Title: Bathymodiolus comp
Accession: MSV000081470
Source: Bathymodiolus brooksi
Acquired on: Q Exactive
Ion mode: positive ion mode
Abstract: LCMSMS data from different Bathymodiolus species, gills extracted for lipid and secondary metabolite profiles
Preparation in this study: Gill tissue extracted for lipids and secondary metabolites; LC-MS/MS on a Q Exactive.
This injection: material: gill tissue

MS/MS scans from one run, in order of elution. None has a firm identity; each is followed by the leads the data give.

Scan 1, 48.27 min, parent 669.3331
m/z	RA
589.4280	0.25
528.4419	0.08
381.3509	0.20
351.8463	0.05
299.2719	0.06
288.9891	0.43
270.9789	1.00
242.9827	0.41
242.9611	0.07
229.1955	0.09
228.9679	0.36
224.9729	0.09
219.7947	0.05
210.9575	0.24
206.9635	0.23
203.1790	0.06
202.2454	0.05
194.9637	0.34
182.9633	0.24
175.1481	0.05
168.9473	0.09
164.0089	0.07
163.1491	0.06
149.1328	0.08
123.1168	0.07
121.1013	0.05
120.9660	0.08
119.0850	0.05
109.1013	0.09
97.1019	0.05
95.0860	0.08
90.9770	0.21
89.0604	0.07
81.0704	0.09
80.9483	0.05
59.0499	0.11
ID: Small ions: 163.1491 C12H19+, 149.1328 C11H17+, 123.1168 C9H15+, 121.1013 C9H13+, 109.1013 C8H13+, 97.1019 C7H13+, 95.0860 C7H11+, 89.0604 C4H9O2+, 81.0704 C6H9+. Formula: undetermined. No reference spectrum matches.

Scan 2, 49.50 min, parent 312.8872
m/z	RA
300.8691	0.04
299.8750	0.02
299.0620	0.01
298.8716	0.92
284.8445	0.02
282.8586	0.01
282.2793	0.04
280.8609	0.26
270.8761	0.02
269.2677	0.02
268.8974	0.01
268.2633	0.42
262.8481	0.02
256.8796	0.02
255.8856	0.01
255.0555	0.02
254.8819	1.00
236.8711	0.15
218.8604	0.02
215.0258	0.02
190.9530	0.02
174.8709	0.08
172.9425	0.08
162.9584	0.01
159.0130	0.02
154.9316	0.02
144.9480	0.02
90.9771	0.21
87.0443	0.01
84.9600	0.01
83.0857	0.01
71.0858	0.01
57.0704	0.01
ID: Reads as inorganic or metal-containing ion. (p = 0.80)

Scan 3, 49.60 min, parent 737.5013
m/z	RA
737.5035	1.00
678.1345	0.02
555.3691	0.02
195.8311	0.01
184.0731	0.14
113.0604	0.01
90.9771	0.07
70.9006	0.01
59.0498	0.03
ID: Small ions: 113.0604 C6H9O2+, 59.0498 C3H7O+. Formula: undetermined. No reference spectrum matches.

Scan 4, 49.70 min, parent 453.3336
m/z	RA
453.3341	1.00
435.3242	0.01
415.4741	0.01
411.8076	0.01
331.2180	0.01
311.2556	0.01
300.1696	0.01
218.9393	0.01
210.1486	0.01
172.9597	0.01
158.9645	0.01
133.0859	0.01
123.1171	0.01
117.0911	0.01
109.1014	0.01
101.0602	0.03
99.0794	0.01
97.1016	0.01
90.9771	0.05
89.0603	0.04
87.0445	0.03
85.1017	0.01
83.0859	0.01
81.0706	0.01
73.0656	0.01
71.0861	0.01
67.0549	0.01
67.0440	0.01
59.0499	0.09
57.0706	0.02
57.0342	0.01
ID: Losses from the precursor: H2O to 435.3242. Small ions: 133.0859 C6H13O3+, 123.1171 C9H15+, 117.0911 C6H13O2+, 109.1014 C8H13+, 101.0602 C5H9O2+, 97.1016 C7H13+, 89.0603 C4H9O2+, 87.0445 C4H7O2+, 85.1017 C6H13+, 83.0859 C6H11+, 81.0706 C6H9+, 71.0861 C5H11+, 67.0549 C5H7+, 57.0706 C4H9+. Formula: undetermined. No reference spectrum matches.

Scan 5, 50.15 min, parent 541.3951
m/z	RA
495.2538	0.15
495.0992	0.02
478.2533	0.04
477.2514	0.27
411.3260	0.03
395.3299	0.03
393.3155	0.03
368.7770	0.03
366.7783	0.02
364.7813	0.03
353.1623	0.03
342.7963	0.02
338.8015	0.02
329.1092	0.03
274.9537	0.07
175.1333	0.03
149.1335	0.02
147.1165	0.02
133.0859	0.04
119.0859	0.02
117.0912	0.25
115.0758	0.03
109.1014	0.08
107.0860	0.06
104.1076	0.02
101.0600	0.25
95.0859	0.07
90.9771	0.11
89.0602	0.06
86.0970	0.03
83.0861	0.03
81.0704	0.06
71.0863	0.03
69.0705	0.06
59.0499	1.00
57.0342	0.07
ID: Likely PPG (9), CC(O)COC(C)COC(C)COC(C)COC(C)COC(C)COC(C)COC(C)COC(C)CO or a close isomer (C27H56O10, [M+H]+). Class: Organooxygen compounds. (p = 0.77).
Structure candidates for C27H56O10 [M+H]+, most likely first: PPG (9), CC(O)COC(C)COC(C)COC(C)COC(C)COC(C)COC(C)COC(C)COC(C)CO (0.26) | none of these (0.74)
Assigned peaks: 117.0912 C6H13O2+ | 109.1014 C8H13+ | 107.0860 C8H11+ | 101.0600 C5H9O2+ | 95.0859 C7H11+ | 89.0602 C4H9O2+ | 81.0704 C6H9+ | 69.0705 C5H9+ | 59.0499 C3H7O+ | 57.0342 C3H5O+

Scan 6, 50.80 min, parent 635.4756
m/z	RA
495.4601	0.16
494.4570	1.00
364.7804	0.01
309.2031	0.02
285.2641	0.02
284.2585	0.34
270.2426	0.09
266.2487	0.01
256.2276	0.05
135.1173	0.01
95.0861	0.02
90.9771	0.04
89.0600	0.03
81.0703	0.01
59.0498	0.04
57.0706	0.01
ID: Likely the lipid PE-Cer 31:1;O3 (C33H67N2O7P, [M+H]+). (p = 0.73).
Assigned peaks: 494.4570 C31H60NO3+ | 284.2585 C17H34NO2+ | 270.2426 C16H32NO2+ | 256.2276 C15H30NO2+

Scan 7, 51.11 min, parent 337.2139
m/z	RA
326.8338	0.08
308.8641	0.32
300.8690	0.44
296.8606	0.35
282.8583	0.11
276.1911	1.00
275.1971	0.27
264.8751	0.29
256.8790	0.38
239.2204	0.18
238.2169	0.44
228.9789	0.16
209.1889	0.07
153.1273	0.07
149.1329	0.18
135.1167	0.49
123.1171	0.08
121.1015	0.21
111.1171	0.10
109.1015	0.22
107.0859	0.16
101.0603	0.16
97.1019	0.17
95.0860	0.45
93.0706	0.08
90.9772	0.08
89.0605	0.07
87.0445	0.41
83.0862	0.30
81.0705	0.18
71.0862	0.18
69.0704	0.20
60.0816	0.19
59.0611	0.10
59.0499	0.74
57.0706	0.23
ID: Small ions: 153.1273 C10H17O+, 149.1329 C11H17+, 135.1167 C10H15+, 123.1171 C9H15+, 121.1015 C9H13+, 111.1171 C8H15+, 109.1015 C8H13+, 107.0859 C8H11+, 101.0603 C5H9O2+, 97.1019 C7H13+, 95.0860 C7H11+, 93.0706 C7H9+, 89.0605 C4H9O2+, 87.0445 C4H7O2+, 83.0862 C6H11+, 81.0705 C6H9+, 71.0862 C5H11+, 69.0704 C5H9+, 59.0611 C2H7N2+. Formula: undetermined. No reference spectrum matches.

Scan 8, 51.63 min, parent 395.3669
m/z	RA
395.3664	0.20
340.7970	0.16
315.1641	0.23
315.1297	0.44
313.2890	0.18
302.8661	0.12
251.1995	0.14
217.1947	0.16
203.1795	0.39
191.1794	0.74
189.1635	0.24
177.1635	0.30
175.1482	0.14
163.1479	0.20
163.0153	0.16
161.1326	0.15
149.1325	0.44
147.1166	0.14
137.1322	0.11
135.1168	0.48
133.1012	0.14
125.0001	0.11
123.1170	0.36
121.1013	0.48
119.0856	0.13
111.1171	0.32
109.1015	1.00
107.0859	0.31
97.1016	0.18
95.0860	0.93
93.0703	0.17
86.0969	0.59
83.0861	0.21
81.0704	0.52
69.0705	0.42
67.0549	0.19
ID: Small ions: 163.1479 C12H19+, 161.1326 C12H17+, 149.1325 C11H17+, 135.1168 C10H15+, 133.1012 C10H13+, 123.1170 C9H15+, 121.1013 C9H13+, 119.0856 C9H11+, 111.1171 C8H15+, 109.1015 C8H13+, 107.0859 C8H11+, 97.1016 C7H13+, 95.0860 C7H11+, 93.0703 C7H9+, 86.0969 C5H12N+, 83.0861 C6H11+, 81.0704 C6H9+, 69.0705 C5H9+, 67.0549 C5H7+. Formula: undetermined. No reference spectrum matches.
